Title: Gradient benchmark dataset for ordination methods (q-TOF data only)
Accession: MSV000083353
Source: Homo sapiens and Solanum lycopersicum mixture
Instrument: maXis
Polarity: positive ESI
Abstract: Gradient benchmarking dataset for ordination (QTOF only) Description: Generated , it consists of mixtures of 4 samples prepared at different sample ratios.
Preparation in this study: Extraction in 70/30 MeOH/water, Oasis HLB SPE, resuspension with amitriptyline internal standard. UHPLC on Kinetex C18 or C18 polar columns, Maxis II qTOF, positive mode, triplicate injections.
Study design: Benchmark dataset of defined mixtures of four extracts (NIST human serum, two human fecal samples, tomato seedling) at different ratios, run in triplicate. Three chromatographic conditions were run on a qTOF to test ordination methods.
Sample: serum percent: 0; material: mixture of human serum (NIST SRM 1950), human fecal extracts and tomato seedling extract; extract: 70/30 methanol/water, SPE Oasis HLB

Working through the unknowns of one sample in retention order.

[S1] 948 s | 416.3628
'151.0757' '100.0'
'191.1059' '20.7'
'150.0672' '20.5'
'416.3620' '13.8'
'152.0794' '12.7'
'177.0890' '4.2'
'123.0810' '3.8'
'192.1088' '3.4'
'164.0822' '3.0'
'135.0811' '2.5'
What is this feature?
Low-mass fragments fit 151.0757 C9H11O2+. Formula candidates: C24H51NO2P+ (57% of fragment height). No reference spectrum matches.

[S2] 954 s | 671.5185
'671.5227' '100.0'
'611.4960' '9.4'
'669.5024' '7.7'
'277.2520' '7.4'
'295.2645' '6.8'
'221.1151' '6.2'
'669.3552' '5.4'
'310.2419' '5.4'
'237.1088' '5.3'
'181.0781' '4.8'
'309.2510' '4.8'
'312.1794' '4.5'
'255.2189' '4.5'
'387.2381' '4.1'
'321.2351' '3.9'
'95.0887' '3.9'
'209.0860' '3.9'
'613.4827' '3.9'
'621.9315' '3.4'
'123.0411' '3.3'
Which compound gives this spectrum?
Best ion formula, uncertain: C42H71O6+. A better scan would help confirm this.

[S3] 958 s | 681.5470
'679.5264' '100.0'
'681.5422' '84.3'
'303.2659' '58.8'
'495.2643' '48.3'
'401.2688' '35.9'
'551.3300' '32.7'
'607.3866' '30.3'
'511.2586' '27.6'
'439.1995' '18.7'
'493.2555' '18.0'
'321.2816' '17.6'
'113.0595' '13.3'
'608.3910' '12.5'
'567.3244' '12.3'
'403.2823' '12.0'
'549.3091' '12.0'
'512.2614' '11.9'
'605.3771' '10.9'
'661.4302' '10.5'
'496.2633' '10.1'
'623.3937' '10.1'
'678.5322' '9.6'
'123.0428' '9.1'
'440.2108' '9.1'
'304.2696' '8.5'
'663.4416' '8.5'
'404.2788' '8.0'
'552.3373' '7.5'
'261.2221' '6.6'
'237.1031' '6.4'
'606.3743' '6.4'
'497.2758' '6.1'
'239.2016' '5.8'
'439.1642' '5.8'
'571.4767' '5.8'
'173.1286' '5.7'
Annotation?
Low-mass fragments fit 173.1286 C8H17N2O2+, 113.0595 C6H9O2+. No confident formula. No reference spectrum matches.

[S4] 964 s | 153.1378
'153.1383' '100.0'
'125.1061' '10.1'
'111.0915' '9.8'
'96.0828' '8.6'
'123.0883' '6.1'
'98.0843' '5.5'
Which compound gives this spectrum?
Ion formula C9H17N2+; adduct and structure open.

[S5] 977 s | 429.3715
'165.0900' '100.0' C10H13O2+
'177.0912' '18.7' C11H13O2+
'205.1224' '15.6' C13H17O2+
'191.1064' '13.0' C12H15O2+
'166.0937' '11.9'
'163.1140' '11.5'
'164.0834' '10.8' C10H12O2+•
'189.1286' '7.1'
'149.0954' '5.1' C10H13O+
'219.1360' '5.1'
'203.1010' '5.0'
'187.1098' '4.5'
'137.0950' '4.3' C9H13O+
'179.1053' '4.1'
'177.1293' '4.0'
'109.1002' '3.9'
'187.1490' '3.5'
'247.1704' '3.4'
'151.0764' '3.4'
'186.1022' '3.3'
'175.1093' '3.1'
'139.0793' '3.1'
'164.1112' '3.1'
'206.1230' '2.9'
'429.3777' '2.8'
'201.1288' '2.6'
'135.1179' '2.6'
'193.1197' '2.5'
'427.3150' '2.5'
'119.0861' '2.4'
'159.1152' '2.4'
'173.0910' '2.3'
'150.0971' '2.3'
'190.0989' '2.2'
'204.1077' '2.1'
'427.2840' '2.0'
Best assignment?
Ion formula C29H49O2+; adduct and structure open. Class: Prenol lipids. A better scan would help confirm this. Estimated probability 0.93.
Structure candidates for C29H48O2 [M+H]+, most likely first: 0.21 Cc1c(C)c2c(c(C)c1O)CCC(C)(C=CCC(C)CCCC(C)CCCC(C)C)O2 | 0.79 none of these

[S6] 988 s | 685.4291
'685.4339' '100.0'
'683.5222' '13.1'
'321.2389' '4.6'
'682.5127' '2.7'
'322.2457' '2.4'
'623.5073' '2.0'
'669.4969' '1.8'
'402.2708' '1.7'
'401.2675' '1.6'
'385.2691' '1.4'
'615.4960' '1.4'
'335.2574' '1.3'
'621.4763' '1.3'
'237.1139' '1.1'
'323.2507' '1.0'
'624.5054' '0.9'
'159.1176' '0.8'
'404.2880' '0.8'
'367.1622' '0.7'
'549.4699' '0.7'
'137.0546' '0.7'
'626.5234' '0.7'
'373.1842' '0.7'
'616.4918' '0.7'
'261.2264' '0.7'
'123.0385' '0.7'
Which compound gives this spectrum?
Best ion formula, uncertain: C42H63NaO4P+. This ion alone may not settle the call.

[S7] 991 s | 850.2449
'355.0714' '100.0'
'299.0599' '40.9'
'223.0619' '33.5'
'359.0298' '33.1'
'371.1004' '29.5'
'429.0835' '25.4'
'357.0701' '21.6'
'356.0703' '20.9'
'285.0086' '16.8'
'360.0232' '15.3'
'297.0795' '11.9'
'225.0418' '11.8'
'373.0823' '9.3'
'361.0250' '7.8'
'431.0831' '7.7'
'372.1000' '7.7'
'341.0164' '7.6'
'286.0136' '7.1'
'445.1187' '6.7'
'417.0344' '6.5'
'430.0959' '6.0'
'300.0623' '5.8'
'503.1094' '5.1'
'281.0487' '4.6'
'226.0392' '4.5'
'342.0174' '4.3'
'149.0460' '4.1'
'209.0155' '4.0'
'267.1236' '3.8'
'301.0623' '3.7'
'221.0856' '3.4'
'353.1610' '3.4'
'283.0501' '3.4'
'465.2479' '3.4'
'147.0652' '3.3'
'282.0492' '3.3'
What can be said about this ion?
Likely siloxane background ion. Estimated probability 0.95.

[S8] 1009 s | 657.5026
'377.2653' '100.0' C21H38NaO4+
'657.5069' '76.0' C39H70NaO6+ (precursor)
'378.2673' '31.7'
'375.2550' '18.0'
'401.2603' '6.8'
'376.2473' '5.9'
'125.0195' '5.0'
'379.2709' '4.7'
'295.2644' '4.5'
'377.2047' '4.0'
'402.2664' '3.6'
'597.4895' '3.5'
'113.0582' '3.3'
'293.1366' '3.0'
Which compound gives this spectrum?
Best ion formula, uncertain: C39H70NaO6+. Class: Glycerolipids. A better scan would help confirm this. Estimated probability 0.73.

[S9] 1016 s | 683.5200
'401.2650' '100.0' C23H38NaO4+
'683.5203' '99.7' C41H72NaO6+ (precursor)
'402.2707' '23.4'
'403.2793' '10.1'
'404.2868' '3.5'
'125.0202' '2.4'
Identity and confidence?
Best ion formula, uncertain: C41H72NaO6+. A better scan would help confirm this. Estimated probability 0.73.
